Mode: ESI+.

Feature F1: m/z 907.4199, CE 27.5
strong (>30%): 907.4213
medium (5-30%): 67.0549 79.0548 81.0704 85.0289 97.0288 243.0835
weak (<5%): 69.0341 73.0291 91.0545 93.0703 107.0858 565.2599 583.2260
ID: Small ions: 107.0858 C8H11+, 97.0288 C5H5O2+, 93.0703 C7H9+, 91.0545 C7H7+, 85.0289 C4H5O2+, 81.0704 C6H9+, 79.0548 C6H7+, 73.0291 C3H5O2+, 69.0341 C4H5O+, 67.0549 C5H7+. Often a marker: 91.0545 (benzyl or tropylium); isomers are possible.

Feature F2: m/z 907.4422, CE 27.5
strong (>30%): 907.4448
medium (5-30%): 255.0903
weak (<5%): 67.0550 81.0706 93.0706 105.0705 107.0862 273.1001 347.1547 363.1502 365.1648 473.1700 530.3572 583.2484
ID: Small ions: 107.0862 C8H11+, 105.0705 C8H9+, 93.0706 C7H9+, 81.0706 C6H9+, 67.0550 C5H7+.

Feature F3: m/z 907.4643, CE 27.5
strong (>30%): 907.4641 [C45H72NaO17+ precursor]
medium (5-30%): 73.0291 [C3H5O2+] 85.0289 [C4H5O2+] 97.0287 [C5H5O2+] 405.1359 [C15H26NaO11+] 681.3453 [C33H54NaO13+]
weak (<5%): 67.0550 [C5H7+] 69.0341 [C4H5O+] 79.0548 [C6H7+] 81.0703 [C6H9+] 91.0395 [C3H7O3+] 93.0702 [C7H9+] 467.1889 [C21H32NaO10+] 519.2925 [C27H44NaO8+]
ID: C45H72NaO17+; most likely C45H72O17 as [M+Na]+. No structure assigned. Confidence 0.85.

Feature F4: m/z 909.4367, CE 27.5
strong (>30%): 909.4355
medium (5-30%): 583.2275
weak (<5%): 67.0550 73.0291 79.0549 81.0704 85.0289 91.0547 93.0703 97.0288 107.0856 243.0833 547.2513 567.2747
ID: Small ions: 107.0856 C8H11+, 97.0288 C5H5O2+, 93.0703 C7H9+, 91.0547 C7H7+, 85.0289 C4H5O2+, 81.0704 C6H9+, 79.0549 C6H7+, 73.0291 C3H5O2+, 67.0550 C5H7+. Often a marker: 91.0547 (benzyl or tropylium); isomers are possible.

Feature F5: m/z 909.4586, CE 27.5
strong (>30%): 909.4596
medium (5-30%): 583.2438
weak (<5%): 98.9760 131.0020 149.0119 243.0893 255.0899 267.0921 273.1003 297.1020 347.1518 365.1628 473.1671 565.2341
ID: No confident match or formula.

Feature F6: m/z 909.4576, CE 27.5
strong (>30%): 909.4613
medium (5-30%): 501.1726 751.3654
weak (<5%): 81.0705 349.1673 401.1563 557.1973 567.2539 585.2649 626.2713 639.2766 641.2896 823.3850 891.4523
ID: Small ions: 81.0705 C6H9+.

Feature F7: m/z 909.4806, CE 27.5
strong (>30%): 909.4801 [C45H74NaO17+ precursor]
medium (5-30%): 243.0837 [C9H16NaO6+] 301.0887 [C11H18NaO8+] 385.1826 [C17H30NaO8+] 485.1978 567.2776 [C27H44NaO11+]
weak (<5%): 85.0289 [C4H5O2+] 315.1046 [C12H20NaO8+] 349.1981 [C18H30NaO5+] 373.1103 [C14H22NaO10+] 557.2213 639.2986 [C30H48NaO13+] 641.3146 751.3862 [C37H60NaO14+ loss of C8H14O3]
ID: C45H74NaO17+; most likely C45H74O17 as [M+Na]+. No structure assigned. Confidence 0.76.

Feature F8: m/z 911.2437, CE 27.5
strong (>30%): 109.0286 [C6H5O2+] 127.0389 [C6H7O3+]
medium (5-30%): 81.0340 [C5H5O+] 97.0288 [C5H5O2+] 169.0493 [C8H9O4+]
weak (<5%): 139.0388 [C7H7O3+] 287.0545 [C15H11O6+]
ID: Ion formula probably C40H47O24+. Confidence 0.52.
Chance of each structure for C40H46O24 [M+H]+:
- CC(=O)OCC1OC(OC2=C(OC3OC(COC(C)=O)C(OC(C)=O)C(OC(C)=O)C3COC(C)=O)C(=O)c3c(O)ccc(O)c3C2=O)C(COC(C)=O)C(OC(C)=O)C1OC(C)=O, p=0.11
- not listed, p=0.89

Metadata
Species named by the depositors: Aconitum carmichaelii
Mass spectrometer: Q Exactive
Dataset: Reference metabolome of Aconitum carmichaelii, several tissues, redundant spectra removed
